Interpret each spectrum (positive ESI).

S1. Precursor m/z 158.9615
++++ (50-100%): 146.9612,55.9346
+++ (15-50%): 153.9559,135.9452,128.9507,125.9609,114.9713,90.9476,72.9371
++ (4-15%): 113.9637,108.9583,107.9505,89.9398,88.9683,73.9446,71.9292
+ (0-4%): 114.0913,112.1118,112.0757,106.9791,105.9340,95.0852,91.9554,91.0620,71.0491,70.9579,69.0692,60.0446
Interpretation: Likely inorganic or metal-containing ion. RT = 3.5 min

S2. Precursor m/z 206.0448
++++ (50-100%): 160.0394 [C9H6NO2+ (loss of CH2O2)],132.0443 [C8H6NO+ (loss of C2H2O3)]
+++ (15-50%): 188.0343 [C10H6NO3+ (loss of H2O)],178.0501 [C9H8NO3+ (loss of CO)]
++ (4-15%): 188.0702,149.0237 [C8H5O3+ (loss of C2H3NO)],146.0601,118.0651 [C8H8N+ (loss of C2O4)],104.0494 [C7H6N+]
+ (0-4%): 158.9821,120.8625,85.0213,54.0252
Interpretation: Tentatively xanthurenic acid, O=C(O)c1cc(O)c2cccc(O)c2n1 (C10H7NO4, [M+H]+). RT = 3.1 min.
Structure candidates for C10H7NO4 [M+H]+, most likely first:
- xanthurenic acid, O=C(O)c1cc(O)c2cccc(O)c2n1: 0.63
- something else: 0.37

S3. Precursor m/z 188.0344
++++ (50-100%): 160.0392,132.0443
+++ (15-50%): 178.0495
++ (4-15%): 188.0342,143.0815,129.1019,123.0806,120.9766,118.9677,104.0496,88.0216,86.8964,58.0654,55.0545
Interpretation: Probably not a sample metabolite as such: calcium adduct ion, CaC4H10N3O3+. RT = 3.3 min

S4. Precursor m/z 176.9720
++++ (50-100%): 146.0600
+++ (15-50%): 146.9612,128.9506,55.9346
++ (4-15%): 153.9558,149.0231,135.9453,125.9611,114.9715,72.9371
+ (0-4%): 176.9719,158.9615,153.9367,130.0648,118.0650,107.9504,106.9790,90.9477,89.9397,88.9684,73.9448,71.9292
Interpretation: Likely inorganic or metal-containing ion. RT = 3.1 min

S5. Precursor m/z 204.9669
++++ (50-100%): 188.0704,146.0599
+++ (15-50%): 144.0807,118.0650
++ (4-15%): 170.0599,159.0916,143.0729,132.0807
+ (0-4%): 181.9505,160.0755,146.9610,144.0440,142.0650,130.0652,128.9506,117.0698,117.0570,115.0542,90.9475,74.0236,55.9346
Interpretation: Likely inorganic or metal-containing ion. This scan alone may not settle the call. RT = 2.8 min

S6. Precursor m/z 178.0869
++++ (50-100%): 160.0755 [C10H10NO+ (loss of H2O)]
+++ (15-50%): 147.0634,146.0600 [C9H8NO+ (loss of CH4O)]
++ (4-15%): 178.0858 [C10H12NO2+ (precursor)],132.0807 [C9H10N+ (loss of CH2O2)],117.0573,115.0540 [C9H7+ (loss of CH5NO2)],88.0215
+ (0-4%): 159.0674,154.9381,143.0722,142.0655,133.0650,132.0445,131.9742,129.9521,115.9112,105.0696,95.8986,72.9370,59.0494,55.9346
Interpretation: Likely 5-Hydroxytryptophol, OCCc1c[nH]c2ccc(O)cc12 (C10H11NO2, [M+H]+). RT = 3.1 min.
Structure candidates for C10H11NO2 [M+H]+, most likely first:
- 5-Hydroxytryptophol, OCCc1c[nH]c2ccc(O)cc12: 0.78
- something else: 0.22

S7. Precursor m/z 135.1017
++++ (50-100%): 59.0493 [C3H7O+ (loss of C3H8O2)]
+++ (15-50%): 73.0648 [C4H9O+ (loss of C2H6O2)]
++ (4-15%): 90.9476,55.9346
+ (0-4%): 135.1013 [C6H15O3+ (precursor)],108.9579,53.0026
Interpretation: Likely Diglyme, COCCOCCOC (C6H14O3, [M+H]+). RT = 3.2 min.
Structure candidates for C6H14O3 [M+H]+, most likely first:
- Diglyme, COCCOCCOC: 0.73
- something else: 0.27

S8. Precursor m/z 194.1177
++++ (50-100%): 194.1175 [C11H16NO2+ (precursor)],135.0440 [C8H7O2+ (loss of C3H9N)]
+++ (15-50%): 107.0491 [C7H7O+ (loss of C4H9NO)],58.0653 [C3H8N+]
++ (4-15%): 176.0705,170.9722,158.0600,149.0600 [C9H9O2+ (loss of C2H7N)],132.0446 [C8H6NO+ (loss of C3H10O)],130.0654 [C9H8N+ (loss of C2H8O2)],120.0806 [C8H10N+ (loss of C3H6O2)],105.0698 [C8H9+ (loss of C3H7NO2)]
+ (0-4%): 150.1745,148.1122,148.0653,146.0601,91.0540,82.9335,82.0264,75.1106
Interpretation: Tentatively (4-carboxyphenyl)methyl-trimethylazanium, C[N+](C)(C)Cc1ccc(C(=O)O)cc1 (C11H16NO2, [M]+). RT = 3.1 min.
Structure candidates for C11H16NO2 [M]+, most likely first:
- (4-carboxyphenyl)methyl-trimethylazanium, C[N+](C)(C)Cc1ccc(C(=O)O)cc1: 0.54
- (3-carboxyphenyl)methyl-trimethylazanium, C[N+](C)(C)Cc1cccc(C(=O)O)c1: 0.06
- something else: 0.40

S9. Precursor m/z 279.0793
++++ (50-100%): 149.0233 [C8H5O3+],148.0755 [C9H10NO+ (piece *Cc1c[nH]c2ccc(O)cc12)],132.0112 [C4H6NO2S+ (piece *C1NC(C(=O)O)CS1)]
+++ (15-50%): 190.0318 [C10H8NOS+ (loss of C3H7NO2)],134.0600 [C8H8NO+ (piece *c1c[nH]c2ccc(O)cc12)],86.0058 [C3H4NS+]
++ (4-15%): 219.0555,204.0431,192.0478 [C10H10NOS+ (loss of C3H5NO2)],174.0783 [C10H10N2O+•],156.0120 [C6H6NO2S+],146.0605 [C9H8NO+ (piece *Cc1c[nH]c2ccc(O)cc12)],146.0270 [C5H8NO2S+ (piece *CC1NC(C(=O)O)CS1)],124.0867,121.0284 [C7H5O2+],105.0696 [C8H9+],100.0211 [C4H6NS+]
+ (0-4%): 262.0479,261.3267,93.8846,67.0541,57.0702
Interpretation: Likely O=C(O)C1CSC(Cc2c[nH]c3ccc(O)cc23)N1 (C13H14N2O3S, [M+H]+). Likely class: Carboxylic acids and derivatives. RT = 3.0 min.
Structure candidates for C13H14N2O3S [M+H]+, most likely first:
- O=C(O)C1CSC(Cc2c[nH]c3ccc(O)cc23)N1: 0.72
- something else: 0.28

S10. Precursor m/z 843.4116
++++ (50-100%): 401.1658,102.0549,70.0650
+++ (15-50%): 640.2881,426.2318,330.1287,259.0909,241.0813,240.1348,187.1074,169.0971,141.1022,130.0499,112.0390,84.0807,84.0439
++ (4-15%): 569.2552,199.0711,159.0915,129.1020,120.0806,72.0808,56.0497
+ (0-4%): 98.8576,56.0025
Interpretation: Small ions: 169.0971 C8H13N2O2+, 141.1022 C7H13N2O+, 130.0499 C5H8NO3+, 129.1020 C6H13N2O+, 120.0806 C8H10N+, 112.0390 C5H6NO2+, 102.0549 C4H8NO2+, 84.0807 C5H10N+, 84.0439 C4H6NO+, 72.0808 C4H10N+, 70.0650 C4H8N+, 56.0497 C3H6N+. Commonly read as 84.0807 (lysine or pipecolate immonium), 84.0439 (glutamate or glutamine fragment), 70.0650 (proline immonium), though other structures fit. RT = 3.6 min

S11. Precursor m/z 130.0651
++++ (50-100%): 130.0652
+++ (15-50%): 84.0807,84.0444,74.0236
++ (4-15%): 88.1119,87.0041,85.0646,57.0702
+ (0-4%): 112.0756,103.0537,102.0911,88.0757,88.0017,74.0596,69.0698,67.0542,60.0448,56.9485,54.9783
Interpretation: Best ion formula, uncertain: C9H8N+. May be an in-source fragment. RT = 2.8 min

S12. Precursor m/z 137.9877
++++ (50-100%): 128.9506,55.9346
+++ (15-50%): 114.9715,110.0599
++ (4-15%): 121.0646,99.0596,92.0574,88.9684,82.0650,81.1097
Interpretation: Likely inorganic or metal-containing ion. RT = 3.3 min

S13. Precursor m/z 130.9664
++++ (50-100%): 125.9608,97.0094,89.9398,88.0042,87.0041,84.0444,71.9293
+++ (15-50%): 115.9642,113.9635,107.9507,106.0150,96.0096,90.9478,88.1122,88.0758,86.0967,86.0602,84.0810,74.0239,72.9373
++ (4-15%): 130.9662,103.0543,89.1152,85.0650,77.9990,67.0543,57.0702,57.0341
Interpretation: Probably not a sample metabolite as such: iron adduct ion, FeC2H5NO2+. RT = 2.9 min

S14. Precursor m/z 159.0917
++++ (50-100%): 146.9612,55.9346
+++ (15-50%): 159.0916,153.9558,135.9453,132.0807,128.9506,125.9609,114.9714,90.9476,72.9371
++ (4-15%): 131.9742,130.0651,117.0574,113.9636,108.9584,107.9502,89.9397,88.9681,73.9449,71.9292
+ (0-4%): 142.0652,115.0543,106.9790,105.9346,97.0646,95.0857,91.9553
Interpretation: Likely inorganic or metal-containing ion. RT = 2.9 min

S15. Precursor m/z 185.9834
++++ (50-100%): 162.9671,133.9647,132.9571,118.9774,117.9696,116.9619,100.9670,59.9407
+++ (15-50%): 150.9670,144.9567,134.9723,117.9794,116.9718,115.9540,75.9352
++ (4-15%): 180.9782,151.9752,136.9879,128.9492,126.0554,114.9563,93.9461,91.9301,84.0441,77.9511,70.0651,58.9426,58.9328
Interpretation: Likely inorganic or metal-containing ion. RT = 3.1 min

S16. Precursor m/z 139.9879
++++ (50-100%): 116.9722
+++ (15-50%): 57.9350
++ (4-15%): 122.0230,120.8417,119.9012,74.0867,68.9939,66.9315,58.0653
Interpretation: Likely inorganic or metal-containing ion. This scan alone may not settle the call. RT = 3.2 min

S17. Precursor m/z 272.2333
++++ (50-100%): 227.1750 [C12H23N2O2+ (loss of C2H7N)],100.1120 [C6H14N+]
+++ (15-50%): 209.1646 [C12H21N2O+ (loss of C2H9NO)]
++ (4-15%): 101.0552,93.0653 [C2H9N2O2+],83.0854 [C6H11+],60.0381,55.0545 [C4H7+]
Interpretation: C14H30N3O2+; most likely C14H29N3O2 as [M+H]+. No structure assigned. This scan alone may not settle the call. RT = 3.5 min.
Structure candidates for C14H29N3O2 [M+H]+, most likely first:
- CCCCC(=O)NCCCCNCCCNC(C)=O (in silico): 0.13
- CCCCC(=O)NCCCNCCCCNC(C)=O (in silico): 0.04
- something else: 0.83

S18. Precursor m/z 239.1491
++++ (50-100%): 89.0596 [C4H9O2+]
+++ (15-50%): 133.0859 [C6H13O3+]
++ (4-15%): 239.1480 [C10H23O6+ (precursor)],218.8021,215.9371,65.0297
Interpretation: Tentatively pentaethylene glycol, OCCOCCOCCOCCOCCO (C10H22O6, [M+H]+). RT = 3.3 min.
Structure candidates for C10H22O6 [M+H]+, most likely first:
- pentaethylene glycol, OCCOCCOCCOCCOCCO: 0.62
- 4-[2-[2-(2-hydroxyethoxy)ethoxy]ethoxy]butane-1,3-diol, OCCOCCOCCOCC(O)CCO: 0.03
- something else: 0.35

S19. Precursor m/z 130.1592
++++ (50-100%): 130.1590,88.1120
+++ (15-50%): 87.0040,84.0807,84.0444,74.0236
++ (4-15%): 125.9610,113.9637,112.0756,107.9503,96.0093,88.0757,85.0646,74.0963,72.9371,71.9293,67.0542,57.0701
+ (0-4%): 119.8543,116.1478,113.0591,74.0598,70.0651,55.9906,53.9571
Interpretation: Best ion formula, uncertain: C8H20N+. RT = 3.1 min

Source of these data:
Species: Mus musculus
Mass spectrometer: Q Exactive
Material: feces
Extract: 70% methanol
Genotype: wild type
Study: BAAT knockout mouse metabolome
